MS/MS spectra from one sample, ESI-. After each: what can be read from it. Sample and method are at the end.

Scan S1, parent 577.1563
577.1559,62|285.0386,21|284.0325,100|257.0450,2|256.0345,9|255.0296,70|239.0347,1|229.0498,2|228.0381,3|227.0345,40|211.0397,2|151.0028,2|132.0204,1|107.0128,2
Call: [M-H]- of C27H30O14; a weak lead is CC1OC(OC2C(Oc3c(-c4ccc(O)cc4)oc4cc(O)cc(O)c4c3=O)OC(C)C(O)C2O)C(O)C(O)C1O or something close to it. Likely class: Flavonoids. Energy setting: 27.5.
Structure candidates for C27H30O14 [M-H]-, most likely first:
CC1OC(OC2C(Oc3c(-c4ccc(O)cc4)oc4cc(O)cc(O)c4c3=O)OC(C)C(O)C2O)C(O)C(O)C1O: 18%
none of these: 82%

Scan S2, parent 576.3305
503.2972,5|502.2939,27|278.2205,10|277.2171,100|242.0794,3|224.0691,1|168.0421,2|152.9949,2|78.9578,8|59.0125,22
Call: Likely formula C26H48NO7P ([M+CH3COO]-, ion C28H51NO9P-). Likely class: Glycerophospholipids. Energy setting: 27.5.

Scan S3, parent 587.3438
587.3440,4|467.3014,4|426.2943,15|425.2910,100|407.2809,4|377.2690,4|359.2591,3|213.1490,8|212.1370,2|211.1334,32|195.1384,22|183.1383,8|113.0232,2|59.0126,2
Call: Losses from the precursor: C6H10O5 to 425.2910. Likely formula C30H52O11 ([M-H]-, ion C30H51O11-). Energy setting: 27.5.

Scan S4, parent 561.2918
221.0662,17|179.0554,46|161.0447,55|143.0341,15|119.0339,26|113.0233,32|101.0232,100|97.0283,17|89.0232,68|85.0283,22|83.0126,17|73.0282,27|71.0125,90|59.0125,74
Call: Ranked ion formulas (unconfirmed): C28H41N4O8- (97% of fragment height). Energy setting: 27.5.

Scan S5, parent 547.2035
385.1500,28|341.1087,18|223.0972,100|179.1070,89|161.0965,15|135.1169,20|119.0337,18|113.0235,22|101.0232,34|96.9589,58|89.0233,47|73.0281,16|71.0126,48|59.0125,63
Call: Ranked ion formulas (unconfirmed): C25H31N4O10- (85% of fragment height). Energy setting: 27.5.

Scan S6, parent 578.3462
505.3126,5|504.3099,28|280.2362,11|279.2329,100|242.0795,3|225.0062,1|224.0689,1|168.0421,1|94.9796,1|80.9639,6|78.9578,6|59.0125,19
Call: A weak lead: LPC 18:2, C26H50NO7P, [M+CH3COO]-. Energy setting: 27.5.

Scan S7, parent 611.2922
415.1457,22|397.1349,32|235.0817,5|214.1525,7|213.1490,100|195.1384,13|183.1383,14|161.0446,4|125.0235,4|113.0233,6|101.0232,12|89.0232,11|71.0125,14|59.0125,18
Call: Best ion formula, uncertain: C27H47O15-. Energy setting: 27.5.

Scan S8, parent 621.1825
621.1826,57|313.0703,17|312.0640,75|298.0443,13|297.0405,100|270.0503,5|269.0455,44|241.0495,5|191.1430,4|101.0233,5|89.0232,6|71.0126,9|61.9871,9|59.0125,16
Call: Likely formula C29H34O15 ([M-H]-, ion C29H33O15-). Energy setting: 27.5.
Structure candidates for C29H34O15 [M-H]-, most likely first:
COc1cc(O)c2c(=O)c(OC)c(-c3ccc(OC4OC(CO)C(O)C(O)C4OC4OC(C)C(O)C(O)C4O)cc3)oc2c1: 14%
COc1ccc(-c2cc(=O)c3c(O)c(OC4OC(CO)C(O)C(O)C4OC4OC(C)C(O)C(O)C4O)c(OC)cc3o2)cc1: 7%
COc1cc(O)c2c(=O)c(OC)c(-c3ccc(OC4OC(COC5OC(C)C(O)C(O)C5O)C(O)C(O)C4O)cc3)oc2c1: 6%
none of these: 73%

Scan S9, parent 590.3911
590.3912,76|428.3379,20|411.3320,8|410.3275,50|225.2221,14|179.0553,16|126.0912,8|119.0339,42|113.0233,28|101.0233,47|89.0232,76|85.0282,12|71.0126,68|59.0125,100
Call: Losses from the precursor: C6H12O6 to 410.3275. Energy setting: 27.5.

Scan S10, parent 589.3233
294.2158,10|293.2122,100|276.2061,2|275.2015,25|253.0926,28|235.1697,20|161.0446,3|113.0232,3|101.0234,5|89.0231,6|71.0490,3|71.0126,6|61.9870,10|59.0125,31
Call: Ranked ion formulas (unconfirmed): C30H45N4O8- (90% of fragment height). Energy setting: 27.5.

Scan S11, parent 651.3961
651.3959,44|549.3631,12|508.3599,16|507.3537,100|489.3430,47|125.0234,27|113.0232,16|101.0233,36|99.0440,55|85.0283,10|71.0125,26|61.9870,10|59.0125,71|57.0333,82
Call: Ranked ion formulas (unconfirmed): C33H55N4O9- (94% of fragment height). Energy setting: 27.5.

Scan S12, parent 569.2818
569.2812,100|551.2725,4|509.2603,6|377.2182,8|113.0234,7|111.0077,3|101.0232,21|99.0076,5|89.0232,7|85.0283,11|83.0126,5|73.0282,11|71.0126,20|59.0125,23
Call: Losses from the precursor: H2O to 551.2725. Ranked ion formulas (unconfirmed): C26H41N4O10- (90% of fragment height). Energy setting: 27.5.

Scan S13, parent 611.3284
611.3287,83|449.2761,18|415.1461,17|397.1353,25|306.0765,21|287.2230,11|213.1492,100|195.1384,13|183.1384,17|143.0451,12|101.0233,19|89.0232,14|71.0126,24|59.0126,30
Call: Losses from the precursor: C6H10O5 to 449.2761, C12H20O10 to 287.2230. Energy setting: 27.5.

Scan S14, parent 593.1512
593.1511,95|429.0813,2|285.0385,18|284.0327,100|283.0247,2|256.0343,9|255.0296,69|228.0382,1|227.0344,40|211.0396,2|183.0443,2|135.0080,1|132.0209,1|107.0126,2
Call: [M-H]- of C27H30O15; a weak lead is kaempferol-3-O-rutinoside, CC1OC(OCC2OC(Oc3c(-c4ccc(O)cc4)oc4cc(O)cc(O)c4c3=O)C(O)C(O)C2O)C(O)C(O)C1O or something close to it. Energy setting: 27.5.
Structure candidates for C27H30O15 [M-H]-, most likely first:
kaempferol-3-O-rutinoside, CC1OC(OCC2OC(Oc3c(-c4ccc(O)cc4)oc4cc(O)cc(O)c4c3=O)C(O)C(O)C2O)C(O)C(O)C1O: 66%
Kaempferol-3-O-glucoside-3''-rhamnoside, CC1OC(OC2C(O)C(CO)OC(Oc3c(-c4ccc(O)cc4)oc4cc(O)cc(O)c4c3=O)C2O)C(O)C(O)C1O: 3%
Kaempferol-7-O-neohesperidoside, CC1OC(OC2C(Oc3c(-c4ccc(O)cc4)oc4cc(O)cc(O)c4c3=O)OC(CO)C(O)C2O)C(O)C(O)C1O: 3%
none of these: 28%

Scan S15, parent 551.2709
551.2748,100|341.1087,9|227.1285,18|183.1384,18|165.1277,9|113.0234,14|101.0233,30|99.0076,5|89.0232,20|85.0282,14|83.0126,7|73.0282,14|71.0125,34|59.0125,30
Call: Ranked ion formulas (unconfirmed): C26H39N4O9- (95% of fragment height). Energy setting: 27.5.

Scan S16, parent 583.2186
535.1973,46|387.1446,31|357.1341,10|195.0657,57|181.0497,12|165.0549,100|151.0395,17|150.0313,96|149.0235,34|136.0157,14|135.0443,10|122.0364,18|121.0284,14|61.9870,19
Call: Small ions: 150.0313 C6H4N3O2-, 122.0364 C5H4N3O-. Energy setting: 27.5.

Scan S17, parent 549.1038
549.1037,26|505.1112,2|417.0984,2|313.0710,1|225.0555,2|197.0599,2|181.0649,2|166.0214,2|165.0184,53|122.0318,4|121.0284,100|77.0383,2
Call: Ranked ion formulas (unconfirmed): C24H20F3N4O6S- (92% of fragment height). Energy setting: 27.5.

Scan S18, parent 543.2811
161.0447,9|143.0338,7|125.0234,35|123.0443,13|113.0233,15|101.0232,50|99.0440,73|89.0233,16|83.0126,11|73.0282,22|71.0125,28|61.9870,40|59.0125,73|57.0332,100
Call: Best ion formula, uncertain: C27H43O11-. This spectrum alone may not be enough to confirm it. Energy setting: 27.5.

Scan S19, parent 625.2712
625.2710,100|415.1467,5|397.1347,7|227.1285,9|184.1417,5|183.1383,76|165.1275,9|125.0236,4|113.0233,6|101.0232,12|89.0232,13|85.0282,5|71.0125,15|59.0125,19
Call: Ranked ion formulas (unconfirmed): C28H41N4O12- (96% of fragment height). Energy setting: 27.5.

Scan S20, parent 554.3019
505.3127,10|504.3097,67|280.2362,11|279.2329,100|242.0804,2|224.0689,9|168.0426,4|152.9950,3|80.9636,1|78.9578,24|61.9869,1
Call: Likely the lipid LPC 18:2 (C26H50NO7P, [M+Cl]-). Energy setting: 27.5.

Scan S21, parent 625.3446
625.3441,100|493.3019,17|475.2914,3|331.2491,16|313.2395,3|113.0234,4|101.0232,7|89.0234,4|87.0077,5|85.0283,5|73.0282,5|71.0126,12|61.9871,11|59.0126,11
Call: Ranked ion formulas (unconfirmed): C30H49N4O10- (89% of fragment height). Energy setting: 27.5.

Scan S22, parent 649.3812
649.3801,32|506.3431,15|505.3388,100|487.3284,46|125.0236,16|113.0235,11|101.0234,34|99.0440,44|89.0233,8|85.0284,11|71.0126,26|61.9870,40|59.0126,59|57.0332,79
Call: Losses from the precursor: C6H10O5 to 487.3284. Ranked ion formulas (unconfirmed): C33H53N4O9- (84% of fragment height). Energy setting: 27.5.

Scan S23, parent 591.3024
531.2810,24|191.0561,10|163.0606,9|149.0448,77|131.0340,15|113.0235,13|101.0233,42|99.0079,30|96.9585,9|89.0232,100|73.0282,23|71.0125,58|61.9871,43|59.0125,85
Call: No confident match or formula. Energy setting: 27.5.

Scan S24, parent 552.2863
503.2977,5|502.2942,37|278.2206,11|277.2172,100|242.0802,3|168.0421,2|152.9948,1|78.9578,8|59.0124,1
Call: A weak lead: LPC 18:3, C26H48NO7P, [M+Cl]-. Energy setting: 27.5.

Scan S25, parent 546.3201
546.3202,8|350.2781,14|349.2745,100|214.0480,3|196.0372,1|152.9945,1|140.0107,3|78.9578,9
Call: Likely formula C27H50NO8P ([M-H]-, ion C27H49NO8P-). Energy setting: 27.5.
Structure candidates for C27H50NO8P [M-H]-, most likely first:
CCCCCc1oc(CCCCCCCCCCC(=O)OCC(O)COP(=O)(O)OCCN)c(C)c1C (in silico): 9%
CCCCCc1oc(CCCCCCCCCCC(=O)OC(CO)COP(=O)(O)OCCN)c(C)c1C (in silico): 4%
none of these: 87%

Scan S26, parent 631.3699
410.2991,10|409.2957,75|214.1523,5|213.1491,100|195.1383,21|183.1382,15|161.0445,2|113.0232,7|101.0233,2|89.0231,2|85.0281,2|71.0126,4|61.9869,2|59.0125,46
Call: Ranked ion formulas (unconfirmed): C33H51N4O8- (88% of fragment height). Energy setting: 27.5.

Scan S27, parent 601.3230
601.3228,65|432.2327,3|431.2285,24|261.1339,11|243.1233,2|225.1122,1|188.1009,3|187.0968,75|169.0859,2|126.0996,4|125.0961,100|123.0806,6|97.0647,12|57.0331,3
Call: Ranked ion formulas (unconfirmed): C31H45N4O8- (90% of fragment height). Energy setting: 27.5.

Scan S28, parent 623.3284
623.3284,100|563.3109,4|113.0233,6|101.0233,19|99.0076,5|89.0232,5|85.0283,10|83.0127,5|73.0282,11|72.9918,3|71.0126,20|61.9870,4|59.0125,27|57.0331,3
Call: Ranked ion formulas (unconfirmed): C30H47N4O10- (89% of fragment height). Energy setting: 27.5.

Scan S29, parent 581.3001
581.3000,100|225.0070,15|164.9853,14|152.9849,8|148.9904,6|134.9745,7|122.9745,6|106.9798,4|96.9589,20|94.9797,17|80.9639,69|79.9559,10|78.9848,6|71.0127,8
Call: Best ion formula, uncertain: C27H49O11S-. This spectrum alone may not be enough to confirm it. Energy setting: 27.5.

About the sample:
Source given for the study: Polygonatum cyrtonema
Acquired on: Q Exactive
Study: Reference metabolome of Polygonatum cyrtonema, several tissues, redundant spectra removed
